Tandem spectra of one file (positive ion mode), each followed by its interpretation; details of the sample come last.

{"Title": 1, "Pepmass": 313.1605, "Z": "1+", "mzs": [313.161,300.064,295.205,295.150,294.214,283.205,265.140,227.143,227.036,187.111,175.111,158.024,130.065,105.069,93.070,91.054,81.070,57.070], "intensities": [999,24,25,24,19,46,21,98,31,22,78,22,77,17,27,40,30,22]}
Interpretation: Mass differences fit H2O to 295.150. By mass alone: 105.069 C8H9+, 93.070 C7H9+, 91.054 C7H7+, 81.070 C6H9+, 57.070 C4H9+. Retention time: 2.1 min.

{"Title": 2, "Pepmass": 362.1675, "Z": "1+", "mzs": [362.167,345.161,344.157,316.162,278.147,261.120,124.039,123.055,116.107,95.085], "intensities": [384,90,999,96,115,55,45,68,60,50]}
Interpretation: Ion C16H25N3NaO5+, likely [M+Na]+ of C16H25N3O5; structure open. Class: Carboxylic acids and derivatives. Retention time: 2.1 min.
Peaks: 95.085: C7H11+; 116.107: C6H14NO+; 123.055: C6H7N2O+; 124.039: C6H6NO2+; 261.120: C12H18N2NaO3+; 278.147: C12H21N3NaO3+ loss of C4H4O2; 316.162: C15H23N3NaO3+ loss of CH2O2; 344.157: C16H23N3NaO4+ loss of H2O; 362.167: C16H25N3NaO5+ (precursor)

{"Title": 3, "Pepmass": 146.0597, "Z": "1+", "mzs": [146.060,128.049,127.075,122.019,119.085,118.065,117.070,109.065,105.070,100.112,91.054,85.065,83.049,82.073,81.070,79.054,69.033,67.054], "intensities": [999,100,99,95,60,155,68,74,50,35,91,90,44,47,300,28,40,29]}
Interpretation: The ion is C9H8NO+. Retention time: 2.2 min.

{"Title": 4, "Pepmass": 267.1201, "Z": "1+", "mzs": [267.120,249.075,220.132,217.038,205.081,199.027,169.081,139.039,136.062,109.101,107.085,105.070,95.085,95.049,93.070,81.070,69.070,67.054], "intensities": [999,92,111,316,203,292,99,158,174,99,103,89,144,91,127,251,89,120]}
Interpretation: Ion C12H20NaO5+, likely [M+Na]+ of C12H20O5; structure open. A better scan would help confirm this. Retention time: 1.9 min.
Peaks: 67.054: C5H7+; 69.070: C5H9+; 81.070: C6H9+; 93.070: C7H9+; 95.049: C6H7O+; 95.085: C7H11+; 105.070: C8H9+; 107.085: C8H11+; 109.101: C8H13+; 139.039: C7H7O3+; 267.120: C12H20NaO5+ (precursor)

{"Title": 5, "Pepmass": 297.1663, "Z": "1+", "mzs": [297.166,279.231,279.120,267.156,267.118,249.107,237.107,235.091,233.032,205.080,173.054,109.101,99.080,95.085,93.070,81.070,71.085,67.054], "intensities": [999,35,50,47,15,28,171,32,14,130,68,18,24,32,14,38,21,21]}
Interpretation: Best ion formula, uncertain: C14H26NaO5+. The call may need more than this one scan. Retention time: 2.2 min.

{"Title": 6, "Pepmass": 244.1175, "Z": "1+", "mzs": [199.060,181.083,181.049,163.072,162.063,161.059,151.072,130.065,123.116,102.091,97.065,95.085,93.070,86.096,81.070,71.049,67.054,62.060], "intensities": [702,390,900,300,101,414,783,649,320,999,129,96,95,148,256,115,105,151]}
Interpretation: Best ion formula, uncertain: C11H18NO5+. Retention time: 2.0 min.
Peaks: 67.054: C5H7+; 71.049: C4H7O+; 81.070: C6H9+; 93.070: C7H9+; 95.085: C7H11+; 97.065: C6H9O+; 123.116: C9H15+; 161.059: C10H9O2+ loss of CH9NO3; 181.049: C9H9O4+ loss of C2H9NO; 199.060: C9H11O5+ loss of C2H7N

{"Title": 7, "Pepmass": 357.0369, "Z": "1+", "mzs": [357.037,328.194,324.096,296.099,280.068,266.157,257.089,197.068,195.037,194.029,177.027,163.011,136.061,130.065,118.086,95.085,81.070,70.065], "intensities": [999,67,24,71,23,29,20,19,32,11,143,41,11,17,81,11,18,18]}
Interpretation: Ion C13H16Cl2N2NaO4+, likely [M+Na]+ of C13H16Cl2N2O4; structure open. This ion alone may not settle the call. Retention time: 2.1 min.
Peaks: 70.065: C4H8N+; 81.070: C6H9+; 95.085: C7H11+; 118.086: C5H12NO2+; 130.065: C9H8N+; 163.011: C5H4N2NaO3+; 177.027: C6H6N2NaO3+; 195.037: C6H8N2NaO4+; 257.089: C12H14N2NaO3+ loss of CH2Cl2O; 357.037: C13H16Cl2N2NaO4+ (precursor)

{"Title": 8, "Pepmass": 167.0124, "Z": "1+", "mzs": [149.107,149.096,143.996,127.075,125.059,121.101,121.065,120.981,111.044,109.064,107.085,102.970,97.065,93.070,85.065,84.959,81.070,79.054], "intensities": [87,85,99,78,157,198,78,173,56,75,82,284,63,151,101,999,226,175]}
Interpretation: Reads as calcium adduct ion (CaC5H7N2O2+). A better scan would help confirm this. Retention time: 1.9 min.

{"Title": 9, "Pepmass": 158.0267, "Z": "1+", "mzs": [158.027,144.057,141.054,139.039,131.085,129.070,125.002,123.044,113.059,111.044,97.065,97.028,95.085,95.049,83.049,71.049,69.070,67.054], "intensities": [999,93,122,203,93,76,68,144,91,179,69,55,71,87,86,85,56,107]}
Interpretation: Best ion formula, uncertain: C6H8NO2S+. The call may need more than this one scan. Retention time: 2.2 min.

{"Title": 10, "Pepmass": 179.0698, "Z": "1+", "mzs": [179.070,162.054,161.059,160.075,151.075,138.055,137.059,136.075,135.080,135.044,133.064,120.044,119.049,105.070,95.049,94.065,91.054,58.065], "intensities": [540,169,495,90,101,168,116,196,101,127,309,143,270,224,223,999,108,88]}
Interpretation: Ion C10H11O3+, likely [M+H]+ of C10H10O3; structure open. Retention time: 1.9 min.
Peaks: 91.054: C7H7+ loss of C3H4O3; 95.049: C6H7O+ loss of C4H4O2; 105.070: C8H9+ loss of C2H2O3; 119.049: C8H7O+ loss of C2H4O2; 133.064: C9H9O+ loss of CH2O2; 135.044: C8H7O2+ loss of C2H4O; 135.080: C9H11O+ loss of CO2; 137.059: C8H9O2+ loss of C2H2O; 151.075: C9H11O2+ loss of CO; 161.059: C10H9O2+ loss of H2O; 179.070: C10H11O3+ (precursor)

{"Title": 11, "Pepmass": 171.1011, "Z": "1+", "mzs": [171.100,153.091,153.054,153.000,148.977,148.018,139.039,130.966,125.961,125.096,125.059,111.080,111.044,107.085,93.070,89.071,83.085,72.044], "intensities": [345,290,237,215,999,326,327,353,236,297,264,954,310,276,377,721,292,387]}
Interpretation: Ion C9H15O3+, likely [M+H]+ of C9H14O3; structure open. Retention time: 2.0 min.
Peaks: 83.085: C6H11+ loss of C3H4O3; 93.070: C7H9+ loss of C2H6O3; 107.085: C8H11+ loss of CH2O2 + H2O; 111.044: C6H7O2+ loss of C3H8O; 111.080: C7H11O+ loss of C2H4O2; 125.059: C7H9O2+ loss of C2H6O; 125.096: C8H13O+ loss of CH2O2; 153.091: C9H13O2+ loss of H2O; 171.100: C9H15O3+ (precursor)

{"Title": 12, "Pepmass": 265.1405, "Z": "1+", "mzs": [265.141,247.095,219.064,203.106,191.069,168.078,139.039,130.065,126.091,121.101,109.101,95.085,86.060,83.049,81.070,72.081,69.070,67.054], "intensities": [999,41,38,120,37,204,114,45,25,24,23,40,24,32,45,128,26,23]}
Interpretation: By mass alone: 130.065 C9H8N+, 126.091 C7H12NO+, 109.101 C8H13+, 95.085 C7H11+, 86.060 C4H8NO+, 83.049 C5H7O+, 81.070 C6H9+, 72.081 C4H10N+, 69.070 C5H9+, 67.054 C5H7+. Retention time: 2.1 min.

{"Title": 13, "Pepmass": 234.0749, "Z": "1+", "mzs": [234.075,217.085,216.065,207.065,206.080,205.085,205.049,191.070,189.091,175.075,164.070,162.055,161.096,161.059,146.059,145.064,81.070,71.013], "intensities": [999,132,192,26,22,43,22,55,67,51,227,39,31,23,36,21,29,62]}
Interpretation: Ion C12H12NO4+, likely [M+H]+ of C12H11NO4; structure open. Retention time: 1.9 min.
Peaks: 71.013: C3H3O2+; 81.070: C6H9+; 145.064: C10H9O+ loss of C2H3NO3; 146.059: C9H8NO+ loss of C3H4O3; 161.059: C10H9O2+ loss of C2H3NO2; 162.055: C9H8NO2+ loss of C3H4O2; 164.070: C9H10NO2+ loss of C3H2O2; 175.075: C11H11O2+ loss of CHNO2; 191.070: C11H11O3+ loss of HNCO; 205.049: C11H9O4+ loss of CH3N; 207.065: C11H11O4+ loss of HCN; 216.065: C12H10NO3+ loss of H2O; 234.075: C12H12NO4+ (precursor)

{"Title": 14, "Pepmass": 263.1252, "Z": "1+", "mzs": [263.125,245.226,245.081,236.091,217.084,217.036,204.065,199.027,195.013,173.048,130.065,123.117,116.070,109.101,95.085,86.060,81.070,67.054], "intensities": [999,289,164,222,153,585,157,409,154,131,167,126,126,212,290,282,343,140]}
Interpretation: Mass differences fit C2H6O to 217.084. By mass alone: 130.065 C9H8N+, 123.117 C9H15+, 116.070 C5H10NO2+, 109.101 C8H13+, 95.085 C7H11+, 86.060 C4H8NO+, 81.070 C6H9+, 67.054 C5H7+. Retention time: 2.0 min.

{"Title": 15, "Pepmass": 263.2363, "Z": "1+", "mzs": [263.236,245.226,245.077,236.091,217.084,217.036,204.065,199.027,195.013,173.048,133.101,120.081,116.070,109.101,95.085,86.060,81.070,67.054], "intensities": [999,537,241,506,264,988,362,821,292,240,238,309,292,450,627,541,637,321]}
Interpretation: Mass differences fit H2O to 245.226. By mass alone: 133.101 C10H13+, 109.101 C8H13+, 95.085 C7H11+, 81.070 C6H9+, 67.054 C5H7+. Retention time: 1.9 min.

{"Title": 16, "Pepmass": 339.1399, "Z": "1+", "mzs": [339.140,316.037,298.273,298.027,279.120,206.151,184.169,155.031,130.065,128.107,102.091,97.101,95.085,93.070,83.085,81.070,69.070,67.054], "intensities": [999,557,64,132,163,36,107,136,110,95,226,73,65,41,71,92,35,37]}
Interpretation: Mass differences fit C2H4O2 to 279.120. By mass alone: 130.065 C9H8N+, 128.107 C7H14NO+, 102.091 C5H12NO+, 97.101 C7H13+, 95.085 C7H11+, 93.070 C7H9+, 83.085 C6H11+, 81.070 C6H9+, 69.070 C5H9+, 67.054 C5H7+. Retention time: 2.0 min.

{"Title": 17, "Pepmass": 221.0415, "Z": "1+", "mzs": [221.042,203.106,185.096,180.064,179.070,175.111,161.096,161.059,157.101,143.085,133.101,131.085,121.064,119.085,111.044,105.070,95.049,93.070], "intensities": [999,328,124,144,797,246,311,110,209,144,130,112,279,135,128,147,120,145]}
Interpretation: Best ion formula, uncertain: C9H10NaO5+. A better scan would help confirm this. Retention time: 2.1 min.

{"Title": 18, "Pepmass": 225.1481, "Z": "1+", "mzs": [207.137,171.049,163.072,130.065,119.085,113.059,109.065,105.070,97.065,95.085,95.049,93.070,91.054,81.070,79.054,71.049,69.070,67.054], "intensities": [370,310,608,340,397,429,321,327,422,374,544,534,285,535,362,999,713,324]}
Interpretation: Ion C13H21O3+, likely [M+H]+ of C13H20O3; structure open. A better scan would help confirm this. Retention time: 2.1 min.
Peaks: 67.054: C5H7+; 69.070: C5H9+; 71.049: C4H7O+; 79.054: C6H7+; 81.070: C6H9+; 91.054: C7H7+; 93.070: C7H9+; 95.049: C6H7O+; 95.085: C7H11+; 97.065: C6H9O+; 105.070: C8H9+; 109.065: C7H9O+; 113.059: C6H9O2+; 119.085: C9H11+; 207.137: C13H19O2+ loss of H2O

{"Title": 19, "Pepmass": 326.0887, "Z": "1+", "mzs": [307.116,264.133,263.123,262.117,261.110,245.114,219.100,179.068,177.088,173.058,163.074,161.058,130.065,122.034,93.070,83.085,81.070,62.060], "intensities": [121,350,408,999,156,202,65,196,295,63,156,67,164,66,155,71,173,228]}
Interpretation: By mass alone: 130.065 C9H8N+, 93.070 C7H9+, 83.085 C6H11+, 81.070 C6H9+, 62.060 C2H8NO+. Retention time: 2.1 min.

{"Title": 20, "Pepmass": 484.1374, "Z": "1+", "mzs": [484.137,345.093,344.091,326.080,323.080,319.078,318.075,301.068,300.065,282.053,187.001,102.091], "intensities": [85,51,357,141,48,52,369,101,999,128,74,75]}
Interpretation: Candidate ion formulas, none certain: C20H26N3O9S+ (98% of fragment height). If right, neutral C20H25N3O9S, [M+H]+. Assuming C20H26N3O9S+: fragment formulas: 344.091 C13H18N3O6S+, 326.080 C13H16N3O5S+, 323.080 C12H19O8S+, 282.053 C11H12N3O4S+, 102.091 C5H12NO+. Retention time: 2.1 min.

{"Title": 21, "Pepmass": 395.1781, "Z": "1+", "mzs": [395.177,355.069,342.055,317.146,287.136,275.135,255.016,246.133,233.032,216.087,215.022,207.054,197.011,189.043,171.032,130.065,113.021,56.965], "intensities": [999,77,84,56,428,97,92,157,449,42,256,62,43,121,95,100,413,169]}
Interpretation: The ion is C17H28N2NaO7+. This ion alone may not settle the call. Retention time: 2.2 min.
Peaks: 113.021: C3H6NaO3+; 130.065: C9H8N+; 216.087: C9H14NO5+; 246.133: C11H20NO5+; 275.135: C13H20N2NaO3+; 287.136: C14H20N2NaO3+; 317.146: C15H22N2NaO4+ loss of C2H6O3; 395.177: C17H28N2NaO7+ (precursor)

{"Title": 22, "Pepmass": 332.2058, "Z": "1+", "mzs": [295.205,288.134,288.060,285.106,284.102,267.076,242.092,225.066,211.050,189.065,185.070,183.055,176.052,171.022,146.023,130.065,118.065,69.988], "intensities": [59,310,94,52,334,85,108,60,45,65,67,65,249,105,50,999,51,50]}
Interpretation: Best ion formula, uncertain: C16H30NO6+. A better scan would help confirm this. Retention time: 2.0 min.

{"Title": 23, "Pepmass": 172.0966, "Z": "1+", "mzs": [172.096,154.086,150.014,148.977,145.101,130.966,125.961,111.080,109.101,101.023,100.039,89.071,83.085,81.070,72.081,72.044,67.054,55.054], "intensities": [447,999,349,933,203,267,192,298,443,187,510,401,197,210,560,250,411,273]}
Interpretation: Ion C8H14NO3+, likely [M+H]+ of C8H13NO3; structure open. Retention time: 2.2 min.
Peaks: 55.054: C4H7+; 67.054: C5H7+; 72.044: C3H6NO+; 72.081: C4H10N+; 81.070: C6H9+ loss of C2H5NO3; 83.085: C6H11+ loss of C2H3NO3; 100.039: C4H6NO2+ loss of C4H8O; 101.023: C4H5O3+ loss of C4H9N; 111.080: C7H11O+ loss of CH3NO2; 154.086: C8H12NO2+ loss of H2O; 172.096: C8H14NO3+ (precursor)
Structure candidates for C8H15NO4 [M+H-H2O]+, most likely first: 1,7.alpha.-Diepialexine, OCC1C(O)C(O)C2C(O)CCN12, p=10%; castanospermine, OC1CN2CCC(O)C2C(O)C1O, p=5%; none of these, p=85%

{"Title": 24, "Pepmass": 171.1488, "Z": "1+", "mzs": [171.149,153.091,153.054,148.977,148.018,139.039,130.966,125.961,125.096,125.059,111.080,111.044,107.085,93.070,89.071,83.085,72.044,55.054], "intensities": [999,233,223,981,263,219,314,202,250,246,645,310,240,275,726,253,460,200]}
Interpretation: Best ion formula, uncertain: C9H19N2O+. Retention time: 2.0 min.
Peaks: 55.054: C4H7+; 72.044: C3H6NO+ loss of C6H13N; 83.085: C6H11+ loss of C3H8N2O; 89.071: C3H9N2O+ loss of C6H10; 93.070: C7H9+ loss of C2H10N2O; 107.085: C8H11+ loss of CH8N2O; 111.080: C7H11O+ loss of C2H8N2; 125.096: C8H13O+ loss of CH6N2; 171.149: C9H19N2O+ (precursor)

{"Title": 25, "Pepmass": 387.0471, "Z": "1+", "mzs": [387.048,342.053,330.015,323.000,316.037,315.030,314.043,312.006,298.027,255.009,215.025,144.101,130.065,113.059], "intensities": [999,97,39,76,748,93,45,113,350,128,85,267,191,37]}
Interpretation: By mass alone: 144.101 C7H14NO2+, 130.065 C9H8N+. Retention time: 2.0 min.

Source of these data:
Source: Alternaria
Mass spectrometer: Q Exactive
Study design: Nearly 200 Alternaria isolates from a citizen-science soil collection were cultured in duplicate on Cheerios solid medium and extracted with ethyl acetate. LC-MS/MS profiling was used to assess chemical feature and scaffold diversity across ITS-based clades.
Extract: ethyl acetate
Material: fungal culture extract
Method: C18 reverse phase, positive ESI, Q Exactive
Time: 3 weeks
Project: Chemical and Genetic Fungal Diversity
Accession: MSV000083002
